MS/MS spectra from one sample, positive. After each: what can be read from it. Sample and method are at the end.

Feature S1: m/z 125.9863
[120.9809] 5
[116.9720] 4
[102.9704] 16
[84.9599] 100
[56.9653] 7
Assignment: Likely calcium adduct ion: CaC3H4NO2+. (p = 0.65). Elutes at 7.3 min.

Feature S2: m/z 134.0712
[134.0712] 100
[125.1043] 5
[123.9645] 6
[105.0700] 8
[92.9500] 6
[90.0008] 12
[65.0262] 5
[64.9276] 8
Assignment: Best ion formula, uncertain: C7H8N3+. A better scan would help confirm this. Elutes at 7.5 min.

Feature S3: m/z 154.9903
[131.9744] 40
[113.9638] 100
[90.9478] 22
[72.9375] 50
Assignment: Likely inorganic or metal-containing ion. (p = 0.80). Elutes at 7.5 min.

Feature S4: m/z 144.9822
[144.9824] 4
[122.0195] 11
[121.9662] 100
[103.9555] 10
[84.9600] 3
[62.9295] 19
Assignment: Likely inorganic or metal-containing ion. (p = 0.80). Elutes at 7.7 min.

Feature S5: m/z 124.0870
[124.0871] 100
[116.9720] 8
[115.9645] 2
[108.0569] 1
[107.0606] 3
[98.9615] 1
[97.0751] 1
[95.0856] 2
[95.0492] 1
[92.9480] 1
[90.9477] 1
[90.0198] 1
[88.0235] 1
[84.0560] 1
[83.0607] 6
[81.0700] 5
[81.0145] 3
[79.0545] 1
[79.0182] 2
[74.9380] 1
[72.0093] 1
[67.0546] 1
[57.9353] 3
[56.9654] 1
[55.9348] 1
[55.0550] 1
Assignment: Ion formula C6H10N3+; adduct and structure open. Elutes at 7.7 min.

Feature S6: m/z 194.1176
[194.1177] 100 "C11H16NO2+ precursor"
[135.0441] 59 "C8H7O2+ (loss of C3H9N)"
[107.0491] 3 "C7H7O+ (loss of C4H9NO)"
[58.0656] 19 "C3H8N+"
Assignment: Tentatively (4-carboxyphenyl)methyl-trimethylazanium, C[N+](C)(C)Cc1ccc(C(=O)O)cc1 (C11H16NO2, [M]+). (p = 0.58). Elutes at 7.7 min.
Possible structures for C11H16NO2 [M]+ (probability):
0.58 (4-carboxyphenyl)methyl-trimethylazanium, C[N+](C)(C)Cc1ccc(C(=O)O)cc1
0.06 (3-carboxyphenyl)methyl-trimethylazanium, C[N+](C)(C)Cc1cccc(C(=O)O)c1
0.36 other

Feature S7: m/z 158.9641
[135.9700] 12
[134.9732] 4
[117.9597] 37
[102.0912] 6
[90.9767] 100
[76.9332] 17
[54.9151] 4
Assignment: Likely inorganic or metal-containing ion. (p = 0.80). Elutes at 7.7 min.

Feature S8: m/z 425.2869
[425.2878] 100 "C22H42NaO6+ precursor"
[289.8788] 8
[280.2084] 9
[265.0123] 8
[237.1082] 9
[179.0680] 12 "C8H12NaO3+"
[137.0579] 10 "C6H10NaO2+"
[123.0417] 17 "C5H8NaO2+"
Assignment: Ion formula C22H42NaO6+; adduct and structure open. A better scan would help confirm this. (p = 0.94). Elutes at 7.9 min.
Possible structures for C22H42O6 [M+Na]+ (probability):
0.24 Span 40, CCCCCCCCCCCCCCCC(=O)OCC(O)C1OCC(O)C1O
0.76 other

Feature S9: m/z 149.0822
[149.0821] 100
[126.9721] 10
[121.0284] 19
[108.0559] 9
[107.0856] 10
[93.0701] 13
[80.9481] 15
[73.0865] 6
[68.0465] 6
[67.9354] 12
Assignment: Best ion formula, uncertain: C7H9N4+. This spectrum alone may not be enough to confirm it. Elutes at 7.9 min.

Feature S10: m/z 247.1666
[218.1312] 13
[163.0622] 6
[124.0870] 100 "C6H10N3+"
[121.1016] 6
[117.9922] 5
[110.0043] 6
[98.8613] 5
[56.0207] 6
Assignment: Best ion formula, uncertain: C12H19N6+. A better scan would help confirm this. (p = 0.78). Elutes at 7.9 min.

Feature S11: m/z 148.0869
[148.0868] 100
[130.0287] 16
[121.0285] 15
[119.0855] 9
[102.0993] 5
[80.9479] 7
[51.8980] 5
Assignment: Best ion formula, uncertain: C8H10N3+. A better scan would help confirm this. Elutes at 7.9 min.

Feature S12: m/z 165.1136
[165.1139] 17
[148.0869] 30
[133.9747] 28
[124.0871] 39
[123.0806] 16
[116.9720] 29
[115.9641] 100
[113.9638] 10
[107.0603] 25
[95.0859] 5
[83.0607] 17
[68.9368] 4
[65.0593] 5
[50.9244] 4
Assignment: Best ion formula, uncertain: C8H13N4+. Some main peaks are unassigned, so the spectrum may be mixed. Elutes at 7.9 min.

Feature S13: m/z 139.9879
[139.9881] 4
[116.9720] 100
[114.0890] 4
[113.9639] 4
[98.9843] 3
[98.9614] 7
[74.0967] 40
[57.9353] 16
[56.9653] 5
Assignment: Likely inorganic or metal-containing ion. (p = 0.80). Elutes at 8.0 min.

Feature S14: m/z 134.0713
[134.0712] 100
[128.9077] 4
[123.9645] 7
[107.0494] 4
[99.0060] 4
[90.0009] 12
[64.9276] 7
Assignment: Best ion formula, uncertain: C7H8N3+. A better scan would help confirm this. Elutes at 8.0 min.

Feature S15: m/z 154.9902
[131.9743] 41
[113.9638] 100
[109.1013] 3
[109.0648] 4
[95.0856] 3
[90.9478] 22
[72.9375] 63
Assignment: Likely inorganic or metal-containing ion. (p = 0.80). Elutes at 8.0 min.

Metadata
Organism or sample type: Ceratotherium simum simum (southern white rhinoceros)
MS platform: Q Exactive
Sample metadata: latitude and longitude as deposited: 32.88 N, 117.23 W; method: C18 reverse phase, positive ESI, Q Exactive; material: feces; sex: female; extract: methanol-water (1:1); health: healthy; setting: zoo
Title: SD Zoo - Rhino fecal samples 2019
Keywords: Rhino, fecal
Repository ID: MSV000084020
